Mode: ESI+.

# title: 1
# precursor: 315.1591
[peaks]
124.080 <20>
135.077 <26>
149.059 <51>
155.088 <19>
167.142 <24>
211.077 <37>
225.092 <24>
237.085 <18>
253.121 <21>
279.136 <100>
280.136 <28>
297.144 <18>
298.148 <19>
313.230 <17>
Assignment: Likely formula C19H22O4 ([M+H]+, ion C19H23O4+). (p = 0.73). Observed at 206 s.
Annotated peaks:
- 149.059: C9H9O2+ loss of C10H14O2
- 167.142: C11H19O+ loss of C8H4O3
- 211.077: C14H11O2+ loss of C5H12O2
- 225.092: C15H13O2+ loss of C4H10O2
- 253.121: C17H17O2+ loss of C2H6O2
- 279.136: C19H19O2+ loss of 2 H2O

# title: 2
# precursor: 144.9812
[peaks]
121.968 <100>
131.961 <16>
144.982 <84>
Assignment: Likely iron adduct ion: FeC3H7NO2+. A better scan would help confirm this. (p = 0.86). Observed at 206 s.

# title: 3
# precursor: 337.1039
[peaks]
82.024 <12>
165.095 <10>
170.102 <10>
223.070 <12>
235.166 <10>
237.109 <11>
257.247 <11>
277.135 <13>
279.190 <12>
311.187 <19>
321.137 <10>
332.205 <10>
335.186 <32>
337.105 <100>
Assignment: Composition C18H18NaO5+; not identified further. Another ion of the same compound would help confirm this. Much of the strong signal is not assigned to this ion. Observed at 207 s.

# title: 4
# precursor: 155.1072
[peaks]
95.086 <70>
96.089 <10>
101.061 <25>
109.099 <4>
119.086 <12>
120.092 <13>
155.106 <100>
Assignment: Likely formula C9H14O2 ([M+H]+, ion C9H15O2+). (p = 0.88). Observed at 214 s.
Annotated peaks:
- 95.086: C7H11+ loss of C2H4O2
- 119.086: C9H11+ loss of 2 H2O
- 155.106: C9H15O2+ (precursor)

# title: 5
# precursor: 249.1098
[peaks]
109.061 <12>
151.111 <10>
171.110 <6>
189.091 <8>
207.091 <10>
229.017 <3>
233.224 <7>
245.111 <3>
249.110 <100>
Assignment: Tentative composition C12H18NaO4+. (p = 0.52). Observed at 219 s.
Annotated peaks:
- 109.061: C5H10NaO+ loss of C7H8O3
- 151.111: C10H15O+ loss of C2H3NaO3
- 189.091: C12H13O2+ loss of H5NaO2
- 249.110: C12H18NaO4+ (precursor)
Candidates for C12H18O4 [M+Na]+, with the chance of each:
- CC(=O)OC1(C)C(=O)OC2CC(C)CCC21 12%
- not listed 88%

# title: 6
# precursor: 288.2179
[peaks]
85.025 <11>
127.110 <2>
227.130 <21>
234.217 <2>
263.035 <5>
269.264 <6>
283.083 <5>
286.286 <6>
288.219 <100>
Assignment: Tentative composition C15H30NO4+. A better scan would help confirm this. Observed at 220 s.

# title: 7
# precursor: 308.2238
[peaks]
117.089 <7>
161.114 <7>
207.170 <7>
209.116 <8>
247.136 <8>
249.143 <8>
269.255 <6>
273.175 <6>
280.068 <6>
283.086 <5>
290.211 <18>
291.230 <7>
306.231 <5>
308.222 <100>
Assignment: Tentative composition C18H30NO3+. A better scan would help confirm this. Observed at 223 s.

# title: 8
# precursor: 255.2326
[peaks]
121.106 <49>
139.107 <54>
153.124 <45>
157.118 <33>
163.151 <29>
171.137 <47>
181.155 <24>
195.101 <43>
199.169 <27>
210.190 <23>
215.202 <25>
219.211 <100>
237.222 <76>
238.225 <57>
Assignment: Likely formula C16H30O2 ([M+H]+, ion C16H31O2+). Much of the strong signal is not assigned to this ion. Observed at 224 s.

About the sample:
Organism or sample type: Homo sapiens
Mass spectrometer: maXis
Preparation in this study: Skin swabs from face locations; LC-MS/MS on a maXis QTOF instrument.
Sample: time: day 14, 0 hours after use; treatment: Colgate facial cleanser; material: facial skin swab
Data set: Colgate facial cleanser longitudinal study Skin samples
